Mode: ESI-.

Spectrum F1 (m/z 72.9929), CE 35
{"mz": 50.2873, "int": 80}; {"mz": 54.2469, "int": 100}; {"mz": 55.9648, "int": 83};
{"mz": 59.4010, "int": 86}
Tentative composition C2HO3-. Possibly formed in the source. Much of the strong signal is not assigned to this ion. Elutes at 24 s.

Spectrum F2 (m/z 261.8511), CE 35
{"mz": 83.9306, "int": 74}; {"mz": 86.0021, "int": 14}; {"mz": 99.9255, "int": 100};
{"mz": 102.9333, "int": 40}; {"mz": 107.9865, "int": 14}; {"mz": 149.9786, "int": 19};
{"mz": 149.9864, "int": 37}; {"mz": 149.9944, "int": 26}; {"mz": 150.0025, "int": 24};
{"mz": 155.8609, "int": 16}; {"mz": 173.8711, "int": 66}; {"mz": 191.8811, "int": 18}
Reads as inorganic or metal-containing ion. (p = 0.80). Elutes at 28 s.

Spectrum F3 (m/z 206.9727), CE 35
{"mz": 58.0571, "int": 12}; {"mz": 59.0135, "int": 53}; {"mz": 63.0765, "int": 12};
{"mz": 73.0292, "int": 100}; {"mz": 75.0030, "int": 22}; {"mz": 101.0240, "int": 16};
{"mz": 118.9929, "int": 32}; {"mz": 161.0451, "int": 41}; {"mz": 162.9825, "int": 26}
Not annotated. The spectrum may be mixed. Elutes at 34 s.

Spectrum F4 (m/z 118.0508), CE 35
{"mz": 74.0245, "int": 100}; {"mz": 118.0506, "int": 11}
Likely threonine, CC(O)C(N)C(=O)O (C4H9NO3, [M-H]-). Class: Carboxylic acids and derivatives. (p = 0.89). Elutes at 41 s.
Annotated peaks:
  74.0245: C2H4NO2- glycinate
  118.0506: precursor
Candidates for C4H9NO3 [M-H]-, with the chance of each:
  threonine, CC(O)C(N)C(=O)O (89%)
  other (11%)

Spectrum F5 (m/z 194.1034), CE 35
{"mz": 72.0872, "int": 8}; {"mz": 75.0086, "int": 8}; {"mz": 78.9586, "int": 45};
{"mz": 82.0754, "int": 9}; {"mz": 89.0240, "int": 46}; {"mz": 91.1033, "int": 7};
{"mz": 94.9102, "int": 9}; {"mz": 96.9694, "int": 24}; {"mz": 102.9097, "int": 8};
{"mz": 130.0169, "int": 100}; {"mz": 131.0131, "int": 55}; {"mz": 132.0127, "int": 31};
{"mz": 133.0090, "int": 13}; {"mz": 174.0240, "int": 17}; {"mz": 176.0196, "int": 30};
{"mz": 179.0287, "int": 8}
Unknown. Elutes at 42 s.

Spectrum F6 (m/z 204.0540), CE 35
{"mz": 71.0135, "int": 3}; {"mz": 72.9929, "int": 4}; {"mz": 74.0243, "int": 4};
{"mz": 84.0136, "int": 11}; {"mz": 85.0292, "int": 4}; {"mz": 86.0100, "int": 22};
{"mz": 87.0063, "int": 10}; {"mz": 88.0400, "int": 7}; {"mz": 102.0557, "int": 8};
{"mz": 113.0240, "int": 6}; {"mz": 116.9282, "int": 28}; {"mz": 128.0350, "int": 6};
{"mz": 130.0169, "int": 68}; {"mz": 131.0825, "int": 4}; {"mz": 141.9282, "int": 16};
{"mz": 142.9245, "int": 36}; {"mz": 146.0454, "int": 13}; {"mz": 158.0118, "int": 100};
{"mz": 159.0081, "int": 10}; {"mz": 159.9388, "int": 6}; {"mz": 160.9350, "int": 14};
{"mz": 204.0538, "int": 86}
Neutral losses: C2H6O to 158.0118. Elutes at 47 s.

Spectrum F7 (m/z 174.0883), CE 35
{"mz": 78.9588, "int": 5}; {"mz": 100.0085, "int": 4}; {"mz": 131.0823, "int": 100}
Likely Citrulline, NC(=O)NCCCC(N)C(=O)O (C6H13N3O3, [M-H]-). Class: Carboxylic acids and derivatives. (p = 0.75). Elutes at 47 s.
Annotated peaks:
  131.0823: C5H11N2O2- loss of HNCO
Candidates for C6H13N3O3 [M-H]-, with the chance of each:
  Citrulline, NC(=O)NCCCC(N)C(=O)O (75%)
  other (25%)

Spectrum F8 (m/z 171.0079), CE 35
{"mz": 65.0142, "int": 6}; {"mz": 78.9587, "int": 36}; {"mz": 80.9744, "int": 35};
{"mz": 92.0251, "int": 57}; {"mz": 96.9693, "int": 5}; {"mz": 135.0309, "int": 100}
The ion is C5H4ClN4O-. (p = 0.99). Elutes at 64 s.
Annotated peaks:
  65.0142: C3HN2- loss of C2H3ClN2O
  92.0251: C4H2N3- loss of CH2ClNO
  135.0309: C5H3N4O- loss of HCl
Candidates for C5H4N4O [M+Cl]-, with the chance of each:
  Hypoxanthine, Oc1ncnc2nc[nH]c12 (30%)
  2-Hydroxypurine, O=c1ncc2[nH]cnc2[nH]1 (4%)
  other (66%)

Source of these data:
Source: Homo sapiens
Mass spectrometer: Thermo Fusion Tribrid Orbitrap
Sample metadata: clinical group: non-IBD control; treatment: none (non-IBD control); material: colon biopsy; chromatography: Reversed phase; ACQUITY UPLC CSH C18 (100 x 1 mm, 1.7 um); factor: Control; sample source: Biopsy
Study: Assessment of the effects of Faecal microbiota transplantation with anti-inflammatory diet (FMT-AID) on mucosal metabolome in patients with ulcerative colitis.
